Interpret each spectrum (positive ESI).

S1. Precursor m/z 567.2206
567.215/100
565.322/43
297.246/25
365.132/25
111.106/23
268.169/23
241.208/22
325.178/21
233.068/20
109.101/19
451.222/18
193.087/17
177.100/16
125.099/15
Best ion formula, uncertain: C29H36NaO10+. A better scan would help confirm this. RT = 385 s

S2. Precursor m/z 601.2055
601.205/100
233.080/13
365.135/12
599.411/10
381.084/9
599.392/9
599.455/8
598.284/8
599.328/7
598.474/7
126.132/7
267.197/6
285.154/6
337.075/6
Best ion formula, uncertain: C32H34NaO10+. Another ion of the same compound would help confirm this. RT = 387 s

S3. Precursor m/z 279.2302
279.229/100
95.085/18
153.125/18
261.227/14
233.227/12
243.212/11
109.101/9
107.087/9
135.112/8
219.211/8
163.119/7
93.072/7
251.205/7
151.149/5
Ion formula C18H31O2+; adduct and structure open. RT = 384 s

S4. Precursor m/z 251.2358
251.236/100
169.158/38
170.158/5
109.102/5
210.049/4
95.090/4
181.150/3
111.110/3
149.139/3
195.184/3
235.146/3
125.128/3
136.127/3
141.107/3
Best ion formula, uncertain: C17H31O+. Estimated probability 0.64. RT = 384 s.
Ranked candidates for C17H30O [M+H]+: 12-(2-Cyclopenten-1-yl)-2-dodecanone, CC(=O)CCCCCCCCCCC1C=CCC1 (0.05) | 1,1-dicyclohexyl-3-methylbutan-2-one, CC(C)C(=O)C(C1CCCCC1)C1CCCCC1 (0.04) | 2,4-dicyclohexylpentan-3-one, CC(C(=O)C(C)C1CCCCC1)C1CCCCC1 (0.03) | undec-10-ynoxycyclohexane, C#CCCCCCCCCCOC1CCCCC1 (0.03) | none of these (0.85)
Annotated peaks: m/z 251.236 precursor | m/z 169.158 C11H21O+ | m/z 109.102 C8H13+

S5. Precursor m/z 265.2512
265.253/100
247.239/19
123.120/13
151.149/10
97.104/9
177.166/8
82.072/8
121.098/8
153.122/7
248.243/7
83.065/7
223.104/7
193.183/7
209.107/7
Best ion formula, uncertain: C18H33O+. RT = 390 s

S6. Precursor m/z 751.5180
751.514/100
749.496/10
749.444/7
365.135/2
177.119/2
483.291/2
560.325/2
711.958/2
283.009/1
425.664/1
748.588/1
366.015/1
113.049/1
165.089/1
Best ion formula, uncertain: C37H76NaO13+. Another ion of the same compound would help confirm this. RT = 386 s

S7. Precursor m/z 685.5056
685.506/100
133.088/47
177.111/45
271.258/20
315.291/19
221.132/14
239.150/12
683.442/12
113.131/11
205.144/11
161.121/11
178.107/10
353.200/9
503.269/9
Best ion formula, uncertain: C35H73O12+. A better scan would help confirm this. RT = 392 s

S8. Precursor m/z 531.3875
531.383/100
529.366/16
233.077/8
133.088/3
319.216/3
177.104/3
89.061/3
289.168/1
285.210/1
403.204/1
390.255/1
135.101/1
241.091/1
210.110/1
Best ion formula, uncertain: C27H56NaO8+. Another ion of the same compound would help confirm this. RT = 389 s

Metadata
Species: Homo sapiens
Instrument: maXis
Preparation in this study: Swabs extracted with 80% methanol containing sulfamethazine, sonicated, incubated, lyophilised; reverse-phase C18 LC-MS/MS on a maXis II QTOF, positive electrospray.
Sample metadata: material: skin swab; method: reverse phase C18, positive ESI, maXis II; extract: 80% methanol; treatment: decomposition of donor body outdoors; clinical group: deceased
Study: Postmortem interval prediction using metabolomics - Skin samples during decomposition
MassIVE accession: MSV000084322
